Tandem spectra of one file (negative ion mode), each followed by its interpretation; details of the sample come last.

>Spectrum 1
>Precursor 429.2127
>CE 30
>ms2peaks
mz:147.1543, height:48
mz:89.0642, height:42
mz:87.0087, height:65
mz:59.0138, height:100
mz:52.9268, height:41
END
Ion formula probably C21H33O9-. This scan alone may not settle the call. Estimated probability 0.73. The spectrum may be mixed. Elutes at 27.2 min.
Peak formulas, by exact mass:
- 59.0138: C2H3O2-
- 87.0087: C3H3O3-

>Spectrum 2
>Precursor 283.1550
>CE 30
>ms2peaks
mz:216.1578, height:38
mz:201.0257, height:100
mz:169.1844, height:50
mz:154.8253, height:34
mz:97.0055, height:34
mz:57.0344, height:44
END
Ion formula probably C15H23O5-. This scan alone may not settle the call. The spectrum may be mixed. Elutes at 27.2 min.

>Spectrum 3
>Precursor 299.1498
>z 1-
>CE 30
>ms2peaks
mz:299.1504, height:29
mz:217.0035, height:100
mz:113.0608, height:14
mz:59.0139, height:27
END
Ion formula probably C15H23O6-. This ion alone may not settle the call. Some main peaks are unassigned, so the spectrum may be mixed. The spectrum may be mixed. Elutes at 27.2 min.

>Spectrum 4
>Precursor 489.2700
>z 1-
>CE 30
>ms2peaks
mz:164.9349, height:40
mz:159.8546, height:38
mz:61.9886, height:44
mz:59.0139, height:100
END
Ion formula probably C24H41O10-. This scan alone may not settle the call. Some main peaks are unassigned, so the spectrum may be mixed. The spectrum may be mixed. Elutes at 27.2 min.

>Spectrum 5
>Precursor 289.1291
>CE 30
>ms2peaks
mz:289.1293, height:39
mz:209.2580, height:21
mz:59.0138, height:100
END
The ion is C13H21O7-. This scan alone may not settle the call. Estimated probability 0.96. Elutes at 27.2 min.
Peak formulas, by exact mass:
- 59.0138: C2H3O2-
- 289.1293: C13H21O7- precursor

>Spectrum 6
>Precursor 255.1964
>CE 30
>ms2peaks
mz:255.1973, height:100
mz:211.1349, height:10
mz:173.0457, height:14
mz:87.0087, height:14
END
Ion formula probably C15H27O3-. Estimated probability 0.81. The spectrum may be mixed. Elutes at 27.2 min.
Peak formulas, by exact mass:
- 87.0087: C3H3O3-
- 211.1349: C12H19O3- loss of C3H8
- 255.1973: C15H27O3- precursor

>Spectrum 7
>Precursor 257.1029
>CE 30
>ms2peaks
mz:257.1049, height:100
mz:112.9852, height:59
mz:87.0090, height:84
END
The ion is C12H17O6-. This scan alone may not settle the call. Estimated probability 0.95. The spectrum may be mixed. Elutes at 27.2 min.
Peak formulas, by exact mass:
- 87.0090: C3H3O3-
- 257.1049: C12H17O6- precursor

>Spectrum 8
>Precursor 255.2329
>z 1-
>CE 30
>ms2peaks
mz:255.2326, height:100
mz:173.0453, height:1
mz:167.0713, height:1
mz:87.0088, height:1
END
The ion is C16H31O2-. This scan alone may not settle the call. Elutes at 27.2 min.

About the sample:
Organism or sample type: Caenorhabditis elegans
Instrument: Thermo Orbitrap ID-X Tribrid
Sample: genotype: wild type; time: day 1 adult; method: negative mode lipidomics, C18; material: whole worms (day 1 adults); medium: NGM plates with OP50, 51 mM NaCl; chromatography: Reversed phase; Thermo Accucore Vanquish C18+ UHPLC (100 x 2.1mm, 1.5um)
Title: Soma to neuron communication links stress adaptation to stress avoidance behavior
